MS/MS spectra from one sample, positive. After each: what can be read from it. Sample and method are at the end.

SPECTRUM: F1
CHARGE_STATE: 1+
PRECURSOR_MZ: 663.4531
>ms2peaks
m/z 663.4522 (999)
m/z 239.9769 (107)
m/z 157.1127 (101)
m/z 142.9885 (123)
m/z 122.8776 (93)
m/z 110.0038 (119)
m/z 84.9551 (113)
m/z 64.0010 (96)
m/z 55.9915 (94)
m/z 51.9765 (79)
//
Composition C42H64O4P+; not identified further. A better scan would help confirm this. It comes off at 663 s.

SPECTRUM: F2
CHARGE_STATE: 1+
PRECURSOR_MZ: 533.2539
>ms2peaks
m/z 533.2523 (999) precursor
m/z 517.2491 (45)
m/z 516.2452 (248)
m/z 515.2421 (359) C33H31N4O2+ (loss of H2O)
m/z 506.2618 (13)
m/z 505.2595 (23)
m/z 462.2348 (18)
m/z 461.2307 (48) C30H29N4O+ (loss of C3H4O2)
m/z 460.2238 (18)
//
Tentative composition C33H33N4O3+. It comes off at 647 s.

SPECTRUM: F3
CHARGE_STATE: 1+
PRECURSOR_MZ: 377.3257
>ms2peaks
m/z 195.1220 (244) C8H19O5+ (loss of C13H26)
m/z 177.1114 (81)
m/z 151.0959 (129) C6H15O4+
m/z 133.0853 (588)
m/z 130.0856 (66)
m/z 107.0697 (138) C4H11O3+
m/z 89.0591 (999)
m/z 85.1007 (183) C6H13+
m/z 71.0850 (201) C5H11+
m/z 57.0701 (82) C4H9+
//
Tentatively 2-[2-[2-(2-tridecoxyethoxy)ethoxy]ethoxy]ethanol, CCCCCCCCCCCCCOCCOCCOCCOCCO or a related isomer (C21H44O5, [M+H]+). Class: Organooxygen compounds. It comes off at 627 s.
Candidates for C21H44O5 [M+H]+, with the chance of each: 2-[2-[2-(2-tridecoxyethoxy)ethoxy]ethoxy]ethanol, CCCCCCCCCCCCCOCCOCCOCCOCCO, p=57%; not listed, p=43%

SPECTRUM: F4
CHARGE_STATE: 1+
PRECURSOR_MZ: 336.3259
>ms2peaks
m/z 336.3250 (801) precursor
m/z 319.2985 (999) C22H39O+ (loss of NH3)
m/z 301.2883 (836) C22H37+ (loss of H2O + NH3)
m/z 123.1161 (317) C9H15+
m/z 109.1007 (446) C8H13+
m/z 97.1004 (232) C7H13+
m/z 95.0849 (531) C7H11+
m/z 83.0848 (283) C6H11+
m/z 81.0694 (269) C6H9+
m/z 69.0695 (231) C5H9+
//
A weak lead: FA 22:2 amide, C22H41NO, [M+H]+. It comes off at 671 s.

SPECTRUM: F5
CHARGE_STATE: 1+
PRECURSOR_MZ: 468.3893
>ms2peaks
m/z 454.1741 (207)
m/z 453.1682 (465)
m/z 446.1069 (180)
m/z 334.3420 (195)
m/z 168.8316 (191)
m/z 135.9739 (212)
m/z 133.0851 (835)
m/z 99.9149 (179)
m/z 89.0589 (999)
m/z 71.0851 (209) C5H11+
//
Tentatively Hexaethylene glycol monododecyl ether, CCCCCCCCCCCCOCCOCCOCCOCCOCCOCCO or a related isomer (C24H50O7, [M+NH4]+). A better scan would help confirm this. It comes off at 656 s.
Candidates for C24H50O7 [M+NH4]+, with the chance of each: Hexaethylene glycol monododecyl ether, CCCCCCCCCCCCOCCOCCOCCOCCOCCOCCO, p=52%; not listed, p=48%

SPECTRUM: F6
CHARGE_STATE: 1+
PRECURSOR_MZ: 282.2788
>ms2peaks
m/z 282.2783 (999) precursor
m/z 265.2518 (369) C18H33O+ (loss of NH3)
m/z 247.2414 (461) C18H31+ (loss of H2O + NH3)
m/z 149.1320 (165) C11H17+ (loss of C7H19NO)
m/z 135.1164 (182) C10H15+ (loss of C8H21NO)
m/z 128.1065 (136) C7H14NO+ (loss of C11H22)
m/z 114.0908 (168) C6H12NO+ (loss of C12H24)
m/z 111.1163 (166) C8H15+ (loss of C10H21NO)
m/z 97.1007 (253) C7H13+ (loss of C11H23NO)
m/z 83.0850 (192) C6H11+ (loss of C12H25NO)
//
A weak lead: FA 18:1 amide, C18H35NO, [M+H]+. It comes off at 633 s.

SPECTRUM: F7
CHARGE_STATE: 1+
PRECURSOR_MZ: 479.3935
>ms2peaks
m/z 283.1736 (81) C12H27O7+ (loss of C14H28)
m/z 195.1375 (78) C12H19O2+
m/z 177.1115 (150)
m/z 133.0853 (874)
m/z 130.0855 (82)
m/z 109.1008 (108) C8H13+
m/z 107.0698 (98) C4H11O3+
m/z 95.0851 (104) C7H11+
m/z 89.0591 (999)
m/z 71.0850 (157) C5H11+
//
Likely formula C26H54O7 ([M+H]+, ion C26H55O7+). Class: Organooxygen compounds. It comes off at 638 s.
Candidates for C26H54O7 [M+H]+, with the chance of each: 3,6,9,12,15,18-Hexaoxadotriacontan-1-ol, CCCCCCCCCCCCCCOCCOCCOCCOCCOCCOCCO, p=30%; CCCCCCCCCCCCOCC(C)OCC(C)OCCOCCOCCOCCO, p=4%; not listed, p=66%

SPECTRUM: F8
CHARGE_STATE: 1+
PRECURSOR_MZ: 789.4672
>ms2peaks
m/z 789.4633 (999) precursor
m/z 684.2973 (17)
m/z 563.4620 (154) C33H64NaO5+
m/z 427.2127 (36)
m/z 353.2670 (34) C21H37O4+
m/z 325.2336 (63) C17H34NaO4+
m/z 287.1450 (151) C12H24NaO6+
m/z 229.2250 (19)
m/z 121.1026 (19)
m/z 121.0682 (28)
//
Tentative composition C42H71NaO10P+. It comes off at 683 s.

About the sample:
Source given for the study: environmental samples
MS platform: LTQ Orbitrap Elite
Study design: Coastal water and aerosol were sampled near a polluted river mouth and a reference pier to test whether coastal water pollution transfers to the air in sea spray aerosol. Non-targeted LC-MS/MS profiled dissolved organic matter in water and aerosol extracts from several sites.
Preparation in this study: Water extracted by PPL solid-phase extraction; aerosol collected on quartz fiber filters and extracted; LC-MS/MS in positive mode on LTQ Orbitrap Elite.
Sample: extract: PPL solid-phase extraction; setting: pier ocean water; material: seawater or river water; site: Imperial Beach; latitude and longitude as deposited: 32.58 N, 117.14 W; method: LC-MS/MS positive mode, LTQ Orbitrap Elite
Study: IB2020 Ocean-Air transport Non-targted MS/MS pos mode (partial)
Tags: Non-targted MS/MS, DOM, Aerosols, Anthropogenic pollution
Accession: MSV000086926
